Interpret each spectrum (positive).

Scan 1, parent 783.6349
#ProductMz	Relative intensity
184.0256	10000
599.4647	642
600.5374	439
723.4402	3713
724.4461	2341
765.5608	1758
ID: Best ion formula, uncertain: C45H88N2O6P+. A better scan would help confirm this. It comes off at 20.7 min.

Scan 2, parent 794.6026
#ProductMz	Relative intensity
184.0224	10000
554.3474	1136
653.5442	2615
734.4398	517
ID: Best ion formula, uncertain: C46H85NO7P+. A better scan would help confirm this. It comes off at 21.0 min.

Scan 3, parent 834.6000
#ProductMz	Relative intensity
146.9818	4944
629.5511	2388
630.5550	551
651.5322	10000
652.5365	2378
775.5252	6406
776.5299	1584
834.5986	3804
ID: Best ion formula, uncertain: C46H86NNaO8P+. It comes off at 21.3 min.
Assigned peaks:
m/z 834.5986 C46H86NNaO8P+ (precursor)
m/z 775.5252 C43H77NaO8P+
m/z 629.5511 C41H73O4+
m/z 146.9818 C2H5NaO4P+

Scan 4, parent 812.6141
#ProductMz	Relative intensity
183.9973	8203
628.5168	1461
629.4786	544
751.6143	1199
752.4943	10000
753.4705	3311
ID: Best ion formula, uncertain: C46H87NO8P+. A better scan would help confirm this. Some main peaks are unassigned, so the spectrum may be mixed. It comes off at 21.9 min.

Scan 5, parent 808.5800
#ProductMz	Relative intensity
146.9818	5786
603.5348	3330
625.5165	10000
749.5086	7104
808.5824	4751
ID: Best ion formula, uncertain: C44H84NNaO8P+. Class: Glycerophospholipids. It comes off at 20.8 min.
Assigned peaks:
m/z 808.5824 C44H84NNaO8P+ (precursor)
m/z 749.5086 C41H75NaO8P+
m/z 603.5348 C39H71O4+
m/z 146.9818 C2H5NaO4P+

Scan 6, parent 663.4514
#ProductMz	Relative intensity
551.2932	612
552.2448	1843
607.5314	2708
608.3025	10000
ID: Composition C42H64O4P+; not identified further. A better scan would help confirm this. Some main peaks are unassigned, so the spectrum may be mixed. It comes off at 21.0 min.

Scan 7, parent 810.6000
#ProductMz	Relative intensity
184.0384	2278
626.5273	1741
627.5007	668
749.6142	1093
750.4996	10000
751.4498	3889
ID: Best ion formula, uncertain: C46H85NO8P+. A better scan would help confirm this. Some main peaks are unassigned, so the spectrum may be mixed. It comes off at 21.0 min.

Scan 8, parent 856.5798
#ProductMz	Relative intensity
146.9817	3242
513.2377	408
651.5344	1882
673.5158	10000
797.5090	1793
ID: Tentatively the lipid PC 40:6 (C48H84NO8P, [M+Na]+). It comes off at 20.2 min.
Assigned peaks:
m/z 797.5090 C45H75NaO8P+
m/z 651.5344 C43H71O4+
m/z 513.2377 C27H39NaO6P+
m/z 146.9817 C2H5NaO4P+

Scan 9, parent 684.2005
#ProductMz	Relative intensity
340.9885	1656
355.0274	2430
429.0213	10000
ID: Likely siloxane background ion. A better scan would help confirm this. It comes off at 21.5 min.

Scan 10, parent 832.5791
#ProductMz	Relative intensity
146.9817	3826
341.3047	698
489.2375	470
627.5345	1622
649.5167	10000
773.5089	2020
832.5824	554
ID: Tentatively the lipid PC 38:4 (C46H84NO8P, [M+Na]+). It comes off at 20.6 min.
Assigned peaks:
m/z 832.5824 C46H84NNaO8P+ (precursor)
m/z 773.5089 C43H75NaO8P+
m/z 627.5345 C41H71O4+
m/z 489.2375 C25H39NaO6P+
m/z 341.3047 C21H41O3+
m/z 146.9817 C2H5NaO4P+

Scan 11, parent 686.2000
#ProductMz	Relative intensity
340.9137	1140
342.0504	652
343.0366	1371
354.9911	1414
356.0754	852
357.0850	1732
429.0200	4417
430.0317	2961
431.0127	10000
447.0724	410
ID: Likely siloxane background ion. A better scan would help confirm this. It comes off at 21.7 min.

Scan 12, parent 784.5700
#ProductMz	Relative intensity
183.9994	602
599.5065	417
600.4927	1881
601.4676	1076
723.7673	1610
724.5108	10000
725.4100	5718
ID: Best ion formula, uncertain: C42H82NNaO8P+. The selected precursor is its M+2 isotope peak. It comes off at 20.5 min.

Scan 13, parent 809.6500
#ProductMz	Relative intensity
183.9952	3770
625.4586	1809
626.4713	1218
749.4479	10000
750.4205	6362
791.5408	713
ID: Best ion formula, uncertain: C47H90N2O6P+. A better scan would help confirm this. Some main peaks are unassigned, so the spectrum may be mixed. It comes off at 21.1 min.

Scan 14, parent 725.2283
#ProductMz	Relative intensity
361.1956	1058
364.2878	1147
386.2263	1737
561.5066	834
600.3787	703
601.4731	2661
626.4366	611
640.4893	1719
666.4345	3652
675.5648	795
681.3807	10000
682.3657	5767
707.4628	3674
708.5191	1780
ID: Best ion formula, uncertain: C33H41O18+. A better scan would help confirm this. Some main peaks are unassigned, so the spectrum may be mixed. It comes off at 21.6 min.

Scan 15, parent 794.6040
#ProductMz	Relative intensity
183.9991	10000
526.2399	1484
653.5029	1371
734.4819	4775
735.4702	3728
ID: Best ion formula, uncertain: C46H85NO7P+. A better scan would help confirm this. Some main peaks are unassigned, so the spectrum may be mixed. It comes off at 21.5 min.

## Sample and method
Instrument: LTQ Velos ETD
Study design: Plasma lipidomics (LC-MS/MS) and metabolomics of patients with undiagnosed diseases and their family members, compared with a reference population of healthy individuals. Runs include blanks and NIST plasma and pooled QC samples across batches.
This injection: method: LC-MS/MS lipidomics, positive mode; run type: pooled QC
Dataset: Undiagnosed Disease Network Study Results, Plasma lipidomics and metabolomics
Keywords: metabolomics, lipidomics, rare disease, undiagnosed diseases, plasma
